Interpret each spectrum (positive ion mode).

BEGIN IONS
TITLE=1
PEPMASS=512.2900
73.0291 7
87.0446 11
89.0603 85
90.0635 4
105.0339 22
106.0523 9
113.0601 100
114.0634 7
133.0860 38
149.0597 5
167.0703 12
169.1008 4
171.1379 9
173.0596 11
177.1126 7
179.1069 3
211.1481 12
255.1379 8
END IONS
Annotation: Fragments with one fitting formula: 113.0601 C6H9O2+, 89.0603 C4H9O2+, 87.0446 C4H7O2+, 73.0291 C3H5O2+. Often a marker: 89.0603 (polyethylene glycol unit); isomers are possible. Retention time: 860 s.

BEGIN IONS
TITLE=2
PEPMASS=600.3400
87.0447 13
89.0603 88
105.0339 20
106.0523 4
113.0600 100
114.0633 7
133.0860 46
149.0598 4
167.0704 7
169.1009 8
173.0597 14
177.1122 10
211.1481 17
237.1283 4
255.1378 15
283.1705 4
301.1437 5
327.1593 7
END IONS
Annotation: Fragments with one fitting formula: 113.0600 C6H9O2+, 89.0603 C4H9O2+, 87.0447 C4H7O2+. Often a marker: 89.0603 (polyethylene glycol unit); isomers are possible. Retention time: 861 s.

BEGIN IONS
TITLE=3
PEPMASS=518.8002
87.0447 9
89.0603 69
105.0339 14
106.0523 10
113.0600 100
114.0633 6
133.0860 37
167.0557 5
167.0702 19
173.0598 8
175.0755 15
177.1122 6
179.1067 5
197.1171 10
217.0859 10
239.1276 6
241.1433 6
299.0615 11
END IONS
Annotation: Fragments with one fitting formula: 113.0600 C6H9O2+, 89.0603 C4H9O2+, 87.0447 C4H7O2+. Often a marker: 89.0603 (polyethylene glycol unit); isomers are possible. Retention time: 861 s.

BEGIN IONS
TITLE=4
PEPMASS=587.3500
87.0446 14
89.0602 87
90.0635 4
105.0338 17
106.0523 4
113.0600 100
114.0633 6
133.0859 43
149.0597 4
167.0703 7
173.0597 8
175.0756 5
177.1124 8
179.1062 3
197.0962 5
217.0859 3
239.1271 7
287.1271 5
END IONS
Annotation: Fragments with one fitting formula: 113.0600 C6H9O2+, 89.0602 C4H9O2+, 87.0446 C4H7O2+. Often a marker: 89.0602 (polyethylene glycol unit); isomers are possible. Retention time: 863 s.

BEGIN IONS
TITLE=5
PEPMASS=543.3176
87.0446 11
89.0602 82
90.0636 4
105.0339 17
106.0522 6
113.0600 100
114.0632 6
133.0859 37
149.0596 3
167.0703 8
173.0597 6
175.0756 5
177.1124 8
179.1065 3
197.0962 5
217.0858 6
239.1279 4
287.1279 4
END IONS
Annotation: Fragments with one fitting formula: 113.0600 C6H9O2+, 89.0602 C4H9O2+, 87.0446 C4H7O2+. Often a marker: 89.0602 (polyethylene glycol unit); isomers are possible. Retention time: 863 s.

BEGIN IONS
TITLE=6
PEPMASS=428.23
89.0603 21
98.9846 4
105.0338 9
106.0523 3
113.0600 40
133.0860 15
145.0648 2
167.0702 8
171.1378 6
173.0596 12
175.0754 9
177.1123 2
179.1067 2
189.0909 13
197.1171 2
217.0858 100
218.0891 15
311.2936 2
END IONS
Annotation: Fragments with one fitting formula: 113.0600 C6H9O2+, 89.0603 C4H9O2+. Often a marker: 89.0603 (polyethylene glycol unit); isomers are possible. Retention time: 863 s.

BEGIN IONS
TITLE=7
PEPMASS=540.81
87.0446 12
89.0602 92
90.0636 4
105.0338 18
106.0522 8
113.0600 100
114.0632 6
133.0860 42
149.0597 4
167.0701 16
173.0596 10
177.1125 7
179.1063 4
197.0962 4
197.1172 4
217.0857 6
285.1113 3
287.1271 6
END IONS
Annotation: Fragments with one fitting formula: 113.0600 C6H9O2+, 89.0602 C4H9O2+, 87.0446 C4H7O2+. Often a marker: 89.0602 (polyethylene glycol unit); isomers are possible. Retention time: 863 s.

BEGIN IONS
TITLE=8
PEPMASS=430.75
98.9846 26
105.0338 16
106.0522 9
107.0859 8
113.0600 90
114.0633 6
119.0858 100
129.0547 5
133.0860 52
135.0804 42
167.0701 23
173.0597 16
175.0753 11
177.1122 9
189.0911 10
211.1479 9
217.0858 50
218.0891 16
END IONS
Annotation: Fragments with one fitting formula: 119.0858 C9H11+, 113.0600 C6H9O2+, 107.0859 C8H11+. Retention time: 864 s.

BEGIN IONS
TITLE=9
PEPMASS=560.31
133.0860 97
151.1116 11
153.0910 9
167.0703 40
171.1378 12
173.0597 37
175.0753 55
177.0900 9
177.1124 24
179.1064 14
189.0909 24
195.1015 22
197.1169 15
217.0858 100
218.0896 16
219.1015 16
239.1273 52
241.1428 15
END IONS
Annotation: Unknown. Retention time: 864 s.

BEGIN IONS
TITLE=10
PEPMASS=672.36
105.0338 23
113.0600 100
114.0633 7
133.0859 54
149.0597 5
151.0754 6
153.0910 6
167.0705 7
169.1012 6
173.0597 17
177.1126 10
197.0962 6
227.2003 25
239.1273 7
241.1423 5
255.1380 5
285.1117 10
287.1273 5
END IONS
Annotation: Fragments with one fitting formula: 169.1012 C13H13+, 113.0600 C6H9O2+. Retention time: 864 s.

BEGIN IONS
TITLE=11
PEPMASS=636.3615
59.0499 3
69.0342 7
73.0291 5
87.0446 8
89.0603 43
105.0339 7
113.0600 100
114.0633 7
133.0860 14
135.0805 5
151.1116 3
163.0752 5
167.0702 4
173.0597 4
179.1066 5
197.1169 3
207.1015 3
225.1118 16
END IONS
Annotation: Fragments with one fitting formula: 113.0600 C6H9O2+, 89.0603 C4H9O2+, 87.0446 C4H7O2+, 69.0342 C4H5O+. Often a marker: 89.0603 (polyethylene glycol unit); isomers are possible. Retention time: 866 s.

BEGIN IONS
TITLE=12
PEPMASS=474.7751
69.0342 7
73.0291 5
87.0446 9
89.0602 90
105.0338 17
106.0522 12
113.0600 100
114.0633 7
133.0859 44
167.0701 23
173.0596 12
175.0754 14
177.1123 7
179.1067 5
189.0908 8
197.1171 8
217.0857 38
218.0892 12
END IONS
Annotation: Fragments with one fitting formula: 113.0600 C6H9O2+, 89.0602 C4H9O2+, 87.0446 C4H7O2+, 73.0291 C3H5O2+, 69.0342 C4H5O+. Often a marker: 89.0602 (polyethylene glycol unit); isomers are possible. Retention time: 867 s.

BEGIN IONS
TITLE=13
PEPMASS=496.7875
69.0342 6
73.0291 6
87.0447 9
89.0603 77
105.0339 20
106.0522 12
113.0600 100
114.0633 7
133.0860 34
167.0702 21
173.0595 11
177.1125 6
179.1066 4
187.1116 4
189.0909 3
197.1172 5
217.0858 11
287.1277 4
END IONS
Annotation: Fragments with one fitting formula: 113.0600 C6H9O2+, 89.0603 C4H9O2+, 87.0447 C4H7O2+, 73.0291 C3H5O2+, 69.0342 C4H5O+. Often a marker: 89.0603 (polyethylene glycol unit); isomers are possible. Retention time: 868 s.

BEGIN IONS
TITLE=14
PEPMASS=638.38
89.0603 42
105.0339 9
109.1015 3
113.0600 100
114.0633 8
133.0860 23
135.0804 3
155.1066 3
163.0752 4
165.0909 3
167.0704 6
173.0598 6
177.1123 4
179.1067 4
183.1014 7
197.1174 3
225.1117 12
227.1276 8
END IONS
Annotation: Fragments with one fitting formula: 113.0600 C6H9O2+, 89.0603 C4H9O2+. Often a marker: 89.0603 (polyethylene glycol unit); isomers are possible. Retention time: 869 s.

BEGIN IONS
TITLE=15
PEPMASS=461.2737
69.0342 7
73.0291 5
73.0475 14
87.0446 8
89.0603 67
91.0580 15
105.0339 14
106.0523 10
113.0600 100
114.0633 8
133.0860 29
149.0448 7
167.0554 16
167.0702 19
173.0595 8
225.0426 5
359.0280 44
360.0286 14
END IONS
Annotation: Fragments with one fitting formula: 113.0600 C6H9O2+, 89.0603 C4H9O2+, 87.0446 C4H7O2+, 69.0342 C4H5O+. Often a marker: 89.0603 (polyethylene glycol unit); isomers are possible. Retention time: 869 s.

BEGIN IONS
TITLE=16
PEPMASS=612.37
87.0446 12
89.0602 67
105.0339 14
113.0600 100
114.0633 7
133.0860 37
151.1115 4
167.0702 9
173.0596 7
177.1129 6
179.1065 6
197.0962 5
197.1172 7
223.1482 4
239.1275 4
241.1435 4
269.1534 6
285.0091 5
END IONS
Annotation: Fragments with one fitting formula: 113.0600 C6H9O2+, 89.0602 C4H9O2+, 87.0446 C4H7O2+. Often a marker: 89.0602 (polyethylene glycol unit); isomers are possible. Retention time: 870 s.

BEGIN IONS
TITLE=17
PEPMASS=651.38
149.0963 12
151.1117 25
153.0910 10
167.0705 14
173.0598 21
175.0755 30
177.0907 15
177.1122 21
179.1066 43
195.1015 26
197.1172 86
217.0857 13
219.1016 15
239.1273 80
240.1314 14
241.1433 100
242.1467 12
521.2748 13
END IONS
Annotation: Ion formula probably C31H56NO13+. The selected precursor is its M+1 isotope peak. Estimated probability 0.62. Retention time: 870 s.

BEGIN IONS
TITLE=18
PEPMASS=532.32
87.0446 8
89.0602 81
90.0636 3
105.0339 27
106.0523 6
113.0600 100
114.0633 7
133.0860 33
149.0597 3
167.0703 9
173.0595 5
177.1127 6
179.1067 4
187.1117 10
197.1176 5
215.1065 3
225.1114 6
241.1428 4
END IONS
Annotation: Fragments with one fitting formula: 113.0600 C6H9O2+, 89.0602 C4H9O2+, 87.0446 C4H7O2+. Often a marker: 89.0602 (polyethylene glycol unit); isomers are possible. Retention time: 871 s.

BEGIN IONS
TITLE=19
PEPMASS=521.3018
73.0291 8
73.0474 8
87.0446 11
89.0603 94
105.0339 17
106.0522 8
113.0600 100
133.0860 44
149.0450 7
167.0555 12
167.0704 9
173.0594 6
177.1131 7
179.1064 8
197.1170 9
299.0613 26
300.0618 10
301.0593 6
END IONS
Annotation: Fragments with one fitting formula: 113.0600 C6H9O2+, 89.0603 C4H9O2+, 87.0446 C4H7O2+, 73.0291 C3H5O2+. Often a marker: 89.0603 (polyethylene glycol unit); isomers are possible. Retention time: 872 s.

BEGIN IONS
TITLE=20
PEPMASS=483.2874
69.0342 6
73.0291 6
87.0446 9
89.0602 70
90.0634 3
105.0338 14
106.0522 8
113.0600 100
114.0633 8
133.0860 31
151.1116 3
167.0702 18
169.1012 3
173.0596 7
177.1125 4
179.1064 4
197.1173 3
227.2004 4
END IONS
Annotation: Fragments with one fitting formula: 113.0600 C6H9O2+, 89.0602 C4H9O2+, 87.0446 C4H7O2+, 73.0291 C3H5O2+, 69.0342 C4H5O+. Often a marker: 89.0602 (polyethylene glycol unit); isomers are possible. Retention time: 872 s.

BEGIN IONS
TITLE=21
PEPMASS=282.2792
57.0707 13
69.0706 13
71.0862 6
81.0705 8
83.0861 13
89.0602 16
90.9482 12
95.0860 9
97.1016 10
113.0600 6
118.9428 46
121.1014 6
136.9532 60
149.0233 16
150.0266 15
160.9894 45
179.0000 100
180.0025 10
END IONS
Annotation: Fragments with one fitting formula: 97.1016 C7H13+, 95.0860 C7H11+, 83.0861 C6H11+, 81.0705 C6H9+, 71.0862 C5H11+, 69.0706 C5H9+, 57.0707 C4H9+. Retention time: 874 s.

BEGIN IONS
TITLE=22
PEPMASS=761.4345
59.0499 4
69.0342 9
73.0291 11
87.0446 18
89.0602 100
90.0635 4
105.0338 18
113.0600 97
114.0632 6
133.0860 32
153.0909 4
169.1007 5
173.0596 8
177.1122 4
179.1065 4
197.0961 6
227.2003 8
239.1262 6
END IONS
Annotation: Fragments with one fitting formula: 113.0600 C6H9O2+, 89.0602 C4H9O2+, 87.0446 C4H7O2+, 73.0291 C3H5O2+, 69.0342 C4H5O+. Often a marker: 89.0602 (polyethylene glycol unit); isomers are possible. Retention time: 874 s.

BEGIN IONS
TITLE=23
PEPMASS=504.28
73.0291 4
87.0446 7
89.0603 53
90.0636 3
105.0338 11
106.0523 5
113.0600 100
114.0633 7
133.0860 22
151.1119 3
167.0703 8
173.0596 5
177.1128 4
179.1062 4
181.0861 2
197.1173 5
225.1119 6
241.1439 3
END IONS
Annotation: Fragments with one fitting formula: 113.0600 C6H9O2+, 89.0603 C4H9O2+, 87.0446 C4H7O2+. Often a marker: 89.0603 (polyethylene glycol unit); isomers are possible. Retention time: 876 s.

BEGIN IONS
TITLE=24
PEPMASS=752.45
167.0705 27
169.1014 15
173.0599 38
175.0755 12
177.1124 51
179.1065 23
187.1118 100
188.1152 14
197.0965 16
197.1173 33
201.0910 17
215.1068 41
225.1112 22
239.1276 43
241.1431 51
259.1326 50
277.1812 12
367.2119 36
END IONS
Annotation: Fragments with one fitting formula: 169.1014 C13H13+. Retention time: 877 s.

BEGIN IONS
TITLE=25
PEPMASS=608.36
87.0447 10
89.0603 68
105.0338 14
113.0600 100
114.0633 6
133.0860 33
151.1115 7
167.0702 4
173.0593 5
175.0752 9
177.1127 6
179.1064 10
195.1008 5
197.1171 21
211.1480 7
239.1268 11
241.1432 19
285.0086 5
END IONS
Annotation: Fragments with one fitting formula: 113.0600 C6H9O2+, 89.0603 C4H9O2+, 87.0447 C4H7O2+. Often a marker: 89.0603 (polyethylene glycol unit); isomers are possible. Retention time: 879 s.

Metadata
Sample origin: Theonella swinhoei
Acquired on: Q Exactive
Preparation in this study: Sponge extracts analysed by LC-MS on a Q Exactive; extraction phases and collision energy settings varied between runs.
Study: Theonella swinhoei (white chemotype)
Accession: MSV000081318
